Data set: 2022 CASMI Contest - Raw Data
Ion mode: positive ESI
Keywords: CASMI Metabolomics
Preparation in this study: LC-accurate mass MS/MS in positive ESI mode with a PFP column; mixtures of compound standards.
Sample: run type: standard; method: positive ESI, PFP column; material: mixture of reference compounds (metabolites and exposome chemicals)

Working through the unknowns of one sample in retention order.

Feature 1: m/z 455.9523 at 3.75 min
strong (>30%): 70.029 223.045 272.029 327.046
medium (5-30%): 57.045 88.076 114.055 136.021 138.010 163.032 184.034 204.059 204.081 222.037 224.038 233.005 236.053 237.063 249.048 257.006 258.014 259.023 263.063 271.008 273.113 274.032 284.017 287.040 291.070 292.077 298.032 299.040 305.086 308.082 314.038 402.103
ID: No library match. No confident formula. Fragments with one fitting formula: 114.055 C5H8NO2+, 88.076 C4H10NO+, 70.029 C3H4NO+, 57.045 C2H5N2+.

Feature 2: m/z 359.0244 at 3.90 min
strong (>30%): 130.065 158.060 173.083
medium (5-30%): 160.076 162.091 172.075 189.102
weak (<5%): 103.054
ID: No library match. Formula candidates: C17H12ClN2O3S+ 0.16. Fragments with one fitting formula: 130.065 C9H8N+. Possible markers: 130.065 (indole methylene).

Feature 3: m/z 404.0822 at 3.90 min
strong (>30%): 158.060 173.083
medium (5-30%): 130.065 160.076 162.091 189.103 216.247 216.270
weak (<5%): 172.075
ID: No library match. No confident formula. Fragments with one fitting formula: 162.091 C10H12NO+, 130.065 C9H8N+.

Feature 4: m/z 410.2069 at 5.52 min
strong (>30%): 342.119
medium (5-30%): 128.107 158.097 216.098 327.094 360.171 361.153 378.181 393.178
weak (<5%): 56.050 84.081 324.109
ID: Ion formula probably C23H28N3O4+. Another ion of the same compound would help confirm this. Much of the strong signal is not assigned to this ion.

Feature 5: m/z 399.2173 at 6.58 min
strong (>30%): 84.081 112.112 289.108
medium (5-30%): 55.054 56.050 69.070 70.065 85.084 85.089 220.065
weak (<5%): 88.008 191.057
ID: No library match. Formula candidates: C25H27N4O+ 0.85. Top candidate: [M+H]+ of C25H26N4O. If C25H27N4O+: main product ions: 289.108 C17H13N4O+, 112.112 C7H14N+, 84.081 C5H10N+, 70.065 C4H8N+, 69.070 C5H9+, 56.050 C3H6N+, 55.054 C4H7+.

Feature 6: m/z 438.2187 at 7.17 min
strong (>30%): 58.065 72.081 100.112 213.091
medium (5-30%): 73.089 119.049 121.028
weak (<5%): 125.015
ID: Likely Triparanol, CCN(CC)CCOc1ccc(C(O)(Cc2ccc(Cl)cc2)c2ccc(C)cc2)cc1 (C27H32ClNO2, [M+H]+). Class: Stilbenes. Estimated probability 0.82.
Peaks: 213.091: C14H13O2+ | 125.015: C7H6Cl+ chlorobenzyl | 121.028: C7H5O2+ | 119.049: C8H7O+ | 100.112: C6H14N+ | 72.081: C4H10N+ | 58.065: C3H8N+
Possible structures for C27H32ClNO2 [M+H]+ (probability): 0.82 Triparanol, CCN(CC)CCOc1ccc(C(O)(Cc2ccc(Cl)cc2)c2ccc(C)cc2)cc1 | 0.18 other

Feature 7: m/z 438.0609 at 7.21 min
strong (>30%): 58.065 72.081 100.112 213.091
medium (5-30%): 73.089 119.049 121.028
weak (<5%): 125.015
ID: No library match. Formula candidates: C19H18Cl2N3O5+ 0.15; C20H17NNaO7S+ 0.14; C17H18N3O7P2+ 0.12. Fragments with one fitting formula: 100.112 C6H14N+, 72.081 C4H10N+, 58.065 C3H8N+.

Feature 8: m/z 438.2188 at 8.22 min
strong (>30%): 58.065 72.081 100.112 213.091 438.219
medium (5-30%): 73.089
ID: Likely Triparanol, CCN(CC)CCOc1ccc(C(O)(Cc2ccc(Cl)cc2)c2ccc(C)cc2)cc1 (C27H32ClNO2, [M+H]+). Class: Stilbenes. Estimated probability 0.82.
Peaks: 438.219: precursor | 213.091: C14H13O2+ | 100.112: C6H14N+ | 72.081: C4H10N+ | 58.065: C3H8N+
Possible structures for C27H32ClNO2 [M+H]+ (probability): 0.82 Triparanol, CCN(CC)CCOc1ccc(C(O)(Cc2ccc(Cl)cc2)c2ccc(C)cc2)cc1 | 0.18 other
